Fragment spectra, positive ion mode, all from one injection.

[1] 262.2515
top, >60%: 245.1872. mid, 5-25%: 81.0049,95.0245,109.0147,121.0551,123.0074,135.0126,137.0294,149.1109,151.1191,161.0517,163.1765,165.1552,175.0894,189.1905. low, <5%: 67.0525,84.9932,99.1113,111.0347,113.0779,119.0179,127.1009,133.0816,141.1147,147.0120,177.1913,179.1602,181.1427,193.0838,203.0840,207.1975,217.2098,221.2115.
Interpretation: The ion is C18H32N+. A better scan would help confirm this. Some main peaks are unassigned, so the spectrum may be mixed. RT 1299 s.

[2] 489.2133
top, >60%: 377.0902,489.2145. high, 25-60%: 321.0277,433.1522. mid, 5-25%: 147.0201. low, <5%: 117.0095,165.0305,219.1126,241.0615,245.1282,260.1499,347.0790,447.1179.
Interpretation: Losses from the precursor: C4H8 to 433.1522. Ranked ion formulas (unconfirmed): C28H35NaO4P+ 0.17. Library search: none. RT 1250 s.

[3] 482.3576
top, >60%: 104.1066 [C5H14NO+],482.3583 [precursor]. mid, 5-25%: 184.0729 [C5H15NO4P+]. low, <5%: 124.9996.
Interpretation: Likely the lipid LPC O-16:0 (C24H52NO6P, [M+H]+). RT 1259 s.

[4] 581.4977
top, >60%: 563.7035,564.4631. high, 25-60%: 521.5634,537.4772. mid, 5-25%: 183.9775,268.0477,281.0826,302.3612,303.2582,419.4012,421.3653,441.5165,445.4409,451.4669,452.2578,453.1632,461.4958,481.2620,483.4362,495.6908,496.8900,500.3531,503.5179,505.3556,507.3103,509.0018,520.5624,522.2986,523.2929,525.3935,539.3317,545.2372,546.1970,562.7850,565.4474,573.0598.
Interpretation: Ion formula probably C36H66N2NaO2+. This ion alone may not settle the call. RT 1284 s.

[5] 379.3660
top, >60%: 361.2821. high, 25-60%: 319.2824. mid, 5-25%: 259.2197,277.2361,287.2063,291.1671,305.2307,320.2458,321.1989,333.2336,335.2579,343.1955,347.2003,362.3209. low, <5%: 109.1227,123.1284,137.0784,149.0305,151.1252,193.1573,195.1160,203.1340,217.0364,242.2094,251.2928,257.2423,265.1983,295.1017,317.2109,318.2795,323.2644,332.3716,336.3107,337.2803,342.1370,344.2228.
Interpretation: Ion formula probably C24H47N2O+. A better scan would help confirm this. Some main peaks are unassigned, so the spectrum may be mixed. RT 1298 s.

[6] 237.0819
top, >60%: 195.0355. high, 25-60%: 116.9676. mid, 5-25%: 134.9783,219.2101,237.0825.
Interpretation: Reads as calcium adduct ion (CaC8H21O3S+). RT 1270 s.

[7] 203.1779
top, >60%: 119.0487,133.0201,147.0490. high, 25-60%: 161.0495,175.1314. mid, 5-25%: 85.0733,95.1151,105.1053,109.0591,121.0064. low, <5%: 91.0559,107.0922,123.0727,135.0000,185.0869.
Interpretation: The ion is C15H23+. A better scan would help confirm this. Some main peaks are unassigned, so the spectrum may be mixed. RT 1308 s.

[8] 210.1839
top, >60%: 210.1847 [precursor]. high, 25-60%: 175.1478 [C13H19+],193.1583 [C13H21O+]. mid, 5-25%: 95.0850 [C7H11+],109.1008 [C8H13+],114.0910 [C6H12NO+],151.1479 [C11H19+]. low, <5%: 97.0643,100.0752,105.0694,111.0801,119.0852,121.1009,128.1067 [C7H14NO+],133.1009 [C10H13+],135.1165 [C10H15+],137.0952,147.1166 [C11H15+],149.1322 [C11H17+],154.1225,192.1734.
Interpretation: A weak lead: FA 13:2 amide, C13H23NO, [M+H]+. RT 1291 s.

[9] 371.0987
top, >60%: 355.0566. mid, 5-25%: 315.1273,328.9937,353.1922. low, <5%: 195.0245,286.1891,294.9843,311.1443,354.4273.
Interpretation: Reads as siloxane background ion. A better scan would help confirm this. RT 1249 s.

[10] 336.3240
top, >60%: 301.2881 [C22H37+],319.2984 [C22H39O+],336.3243 [precursor]. high, 25-60%: 95.0849 [C7H11+],109.1007 [C8H13+]. mid, 5-25%: 97.1006 [C7H13+],100.0751 [C5H10NO+],107.0851 [C8H11+],111.1163 [C8H15+],114.0909 [C6H12NO+],119.0850 [C9H11+],121.1007 [C9H13+],123.1164 [C9H15+],128.1065 [C7H14NO+],133.1007 [C10H13+],135.1164 [C10H15+],137.1322 [C10H17+],139.1114 [C9H15O+],142.1222 [C8H16NO+],147.1166 [C11H15+],149.1320 [C11H17+],151.1478 [C11H19+],156.1375 [C9H18NO+],161.1319 [C12H17+],163.1475 [C12H19+],165.1630 [C12H21+],170.1533 [C10H20NO+],175.1476 [C13H19+],177.1630 [C13H21+],189.1633,191.1791 [C14H23+],198.1846 [C12H24NO+],205.1943 [C15H25+],221.2260 [C16H29+],235.2416 [C17H31+],240.2312 [C15H30NO+].
Interpretation: A weak lead: FA 22:2 amide, C22H41NO, [M+H]+. RT 1255 s.

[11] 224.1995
top, >60%: 224.2004 [precursor]. high, 25-60%: 189.1633 [C14H21+],207.1740 [C14H23O+]. mid, 5-25%: 95.0850 [C7H11+],109.1008 [C8H13+],123.1165 [C9H15+],128.1067 [C7H14NO+],133.1009,165.1635 [C12H21+]. low, <5%: 93.0695,97.0643,97.1007 [C7H13+],100.0752,107.0851 [C8H11+],111.0801 [C7H11O+],114.0910 [C6H12NO+],119.0853 [C9H11+],121.1009 [C9H13+],125.0958 [C8H13O+],135.1165 [C10H15+],140.1067,142.1225 [C8H16NO+],147.1166 [C11H15+],149.1322 [C11H17+],151.1113,154.1222,161.1321 [C12H17+],163.1477 [C12H19+],165.0544,168.1379,206.1894,208.0323.
Interpretation: A weak lead: FA 14:2 amide, C14H25NO, [M+H]+. RT 1286 s.

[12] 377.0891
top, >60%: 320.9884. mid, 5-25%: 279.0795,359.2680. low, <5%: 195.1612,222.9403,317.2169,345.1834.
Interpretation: Reads as calcium adduct ion (CaC17H21O7+). A better scan would help confirm this. RT 1245 s.

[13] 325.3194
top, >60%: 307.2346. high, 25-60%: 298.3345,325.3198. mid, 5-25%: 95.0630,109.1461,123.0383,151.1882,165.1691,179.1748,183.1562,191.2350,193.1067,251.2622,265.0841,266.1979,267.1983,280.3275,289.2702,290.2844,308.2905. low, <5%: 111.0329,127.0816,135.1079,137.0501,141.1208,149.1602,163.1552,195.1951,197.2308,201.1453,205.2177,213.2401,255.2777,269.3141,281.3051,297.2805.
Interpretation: Ion formula probably C20H41N2O+. A better scan would help confirm this. Some main peaks are unassigned, so the spectrum may be mixed. RT 1294 s.

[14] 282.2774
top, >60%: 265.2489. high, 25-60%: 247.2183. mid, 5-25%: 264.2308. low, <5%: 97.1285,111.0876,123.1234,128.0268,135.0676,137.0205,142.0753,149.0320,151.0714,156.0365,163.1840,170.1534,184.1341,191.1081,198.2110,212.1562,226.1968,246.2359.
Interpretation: Ion formula probably C18H36NO+. RT 1267 s.

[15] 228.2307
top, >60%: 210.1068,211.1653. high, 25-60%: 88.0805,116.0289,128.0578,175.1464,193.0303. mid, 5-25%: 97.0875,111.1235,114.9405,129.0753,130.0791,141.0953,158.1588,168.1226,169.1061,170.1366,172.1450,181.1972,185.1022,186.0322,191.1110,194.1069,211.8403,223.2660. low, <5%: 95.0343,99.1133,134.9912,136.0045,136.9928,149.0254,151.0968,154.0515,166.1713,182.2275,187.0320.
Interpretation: Ion formula probably C14H30NO+. A better scan would help confirm this. Some main peaks are unassigned, so the spectrum may be mixed. RT 1297 s.

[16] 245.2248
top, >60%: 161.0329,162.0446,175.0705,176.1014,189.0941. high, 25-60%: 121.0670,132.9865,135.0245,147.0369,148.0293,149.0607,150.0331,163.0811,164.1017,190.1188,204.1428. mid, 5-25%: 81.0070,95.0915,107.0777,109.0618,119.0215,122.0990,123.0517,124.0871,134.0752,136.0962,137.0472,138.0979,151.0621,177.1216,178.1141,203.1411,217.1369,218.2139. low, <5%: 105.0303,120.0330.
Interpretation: Ion formula probably C18H29+. This ion alone may not settle the call. Some main peaks are unassigned, so the spectrum may be mixed. RT 1284 s.

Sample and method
Organism or sample type: Homo sapiens
Instrument: LTQ Orbitrap Velos
Run details: treatment: mock infection; material: Calu-3 2B4 cells; time: 24 hours; method: lipidomics, positive mode
Study: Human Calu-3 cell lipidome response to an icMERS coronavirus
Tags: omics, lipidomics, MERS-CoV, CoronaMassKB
